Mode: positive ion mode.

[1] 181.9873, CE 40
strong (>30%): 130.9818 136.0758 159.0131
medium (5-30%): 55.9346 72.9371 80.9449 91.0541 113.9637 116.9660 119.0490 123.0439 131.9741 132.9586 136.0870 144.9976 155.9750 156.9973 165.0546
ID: Likely inorganic or metal-containing ion. The spectrum may be mixed. Observed at 132 s.

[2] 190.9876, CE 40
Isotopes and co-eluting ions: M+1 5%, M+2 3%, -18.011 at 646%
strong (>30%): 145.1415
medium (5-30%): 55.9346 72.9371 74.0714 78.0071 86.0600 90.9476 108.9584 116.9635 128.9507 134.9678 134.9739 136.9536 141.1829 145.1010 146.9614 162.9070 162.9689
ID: Unassigned. Observed at 146 s.

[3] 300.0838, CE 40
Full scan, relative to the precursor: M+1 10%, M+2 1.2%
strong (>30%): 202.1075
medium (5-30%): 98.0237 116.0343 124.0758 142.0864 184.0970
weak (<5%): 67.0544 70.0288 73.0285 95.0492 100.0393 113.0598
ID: Likely Phosphopantothenic acid, CC(C)(COP(=O)(O)O)C(O)C(=O)NCCC(=O)O (C9H18NO8P, [M+H]+). Class: Carboxylic acids and derivatives. Observed at 131 s.
Structure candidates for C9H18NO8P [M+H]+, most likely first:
82% Phosphopantothenic acid, CC(C)(COP(=O)(O)O)C(O)C(=O)NCCC(=O)O
18% other
Annotated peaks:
70.0288: C3H4NO+
73.0285: C3H5O2+
95.0492: C6H7O+
98.0237: C4H4NO2+
116.0343: C4H6NO3+ (*C(=O)NCCC(=O)O)
124.0758: C7H10NO+
142.0864: C7H12NO2+
202.1075: C9H16NO4+ (*CC(C)(C)C(O)C(=O)NCCC(=O)O)

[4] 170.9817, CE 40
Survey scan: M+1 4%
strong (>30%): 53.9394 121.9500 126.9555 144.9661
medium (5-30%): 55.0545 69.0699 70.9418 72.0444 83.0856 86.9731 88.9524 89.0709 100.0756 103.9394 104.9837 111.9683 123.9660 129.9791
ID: Likely inorganic or metal-containing ion. Observed at 141 s.

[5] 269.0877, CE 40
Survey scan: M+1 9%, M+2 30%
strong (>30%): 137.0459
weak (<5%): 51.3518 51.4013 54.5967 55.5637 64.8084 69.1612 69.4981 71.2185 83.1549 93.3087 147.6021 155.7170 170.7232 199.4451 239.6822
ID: Composition C10H13N4O5+; not identified further. This scan alone may not settle the call. Observed at 135 s.
Structure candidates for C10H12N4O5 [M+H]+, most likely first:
26% Inosine, O=c1nc[nH]c2c1ncn2C1OC(CO)C(O)C1O
7% Allopurinol riboside, OCC1OC(n2ncc3c(O)ncnc32)C(O)C1O
67% other
Annotated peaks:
137.0459: C5H5N4O+

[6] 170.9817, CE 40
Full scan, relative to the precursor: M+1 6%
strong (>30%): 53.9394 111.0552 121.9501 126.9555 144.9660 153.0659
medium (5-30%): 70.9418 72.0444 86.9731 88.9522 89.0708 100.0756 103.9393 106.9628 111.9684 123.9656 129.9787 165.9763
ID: Likely inorganic or metal-containing ion. Observed at 120 s.

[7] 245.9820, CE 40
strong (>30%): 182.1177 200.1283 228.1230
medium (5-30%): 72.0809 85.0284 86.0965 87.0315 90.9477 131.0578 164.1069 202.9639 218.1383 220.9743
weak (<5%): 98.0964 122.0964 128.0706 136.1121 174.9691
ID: Unassigned. The spectrum may be mixed. Observed at 122 s.

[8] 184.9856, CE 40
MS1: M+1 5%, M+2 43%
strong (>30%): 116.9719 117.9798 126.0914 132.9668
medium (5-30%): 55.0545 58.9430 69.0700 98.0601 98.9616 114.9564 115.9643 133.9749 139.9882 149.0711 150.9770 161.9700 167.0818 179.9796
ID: Likely inorganic or metal-containing ion. Observed at 137 s.

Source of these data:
Source: Homo sapiens
Acquired on: Thermo Q Exactive HF-X Orbitrap
Method: reversed phase C18, positive mode
Treatment: beta-glucan
Material: monocytes (cultured cells)
Sample: chromatography: Reversed phase; ACQUITY UPLC BEH C18 (100 x 2.1mm,1.7um); sample source: Cultured cells
Project: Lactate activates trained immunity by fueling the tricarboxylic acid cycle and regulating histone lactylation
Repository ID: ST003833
